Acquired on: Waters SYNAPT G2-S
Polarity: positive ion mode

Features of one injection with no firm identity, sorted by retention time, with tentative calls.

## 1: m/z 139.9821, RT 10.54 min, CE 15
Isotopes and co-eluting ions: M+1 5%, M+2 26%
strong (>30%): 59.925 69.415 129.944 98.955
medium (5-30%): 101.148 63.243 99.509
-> Likely inorganic or metal-containing ion. This scan alone may not settle the call.

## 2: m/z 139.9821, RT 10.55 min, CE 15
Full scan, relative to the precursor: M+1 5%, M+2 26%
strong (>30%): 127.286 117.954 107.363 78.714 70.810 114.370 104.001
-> Likely inorganic or metal-containing ion. This scan alone may not settle the call.

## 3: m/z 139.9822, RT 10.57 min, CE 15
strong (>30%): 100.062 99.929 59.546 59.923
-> Likely inorganic or metal-containing ion. This scan alone may not settle the call.

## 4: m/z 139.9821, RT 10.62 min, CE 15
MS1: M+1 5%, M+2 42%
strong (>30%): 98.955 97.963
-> Likely inorganic or metal-containing ion. This scan alone may not settle the call.

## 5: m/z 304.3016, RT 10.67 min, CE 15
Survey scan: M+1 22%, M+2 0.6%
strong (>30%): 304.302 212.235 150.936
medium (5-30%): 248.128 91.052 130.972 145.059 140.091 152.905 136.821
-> Composition C21H38N+; not identified further. This scan alone may not settle the call. Much of the strong signal is not assigned to this ion.

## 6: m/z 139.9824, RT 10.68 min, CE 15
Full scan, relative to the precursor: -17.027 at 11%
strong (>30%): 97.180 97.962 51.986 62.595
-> Likely inorganic or metal-containing ion. This scan alone may not settle the call.

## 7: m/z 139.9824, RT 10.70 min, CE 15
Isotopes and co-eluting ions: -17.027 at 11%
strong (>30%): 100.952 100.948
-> Likely inorganic or metal-containing ion. This scan alone may not settle the call.

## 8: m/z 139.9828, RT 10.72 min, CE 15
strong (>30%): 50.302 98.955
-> Likely inorganic or metal-containing ion. This scan alone may not settle the call.
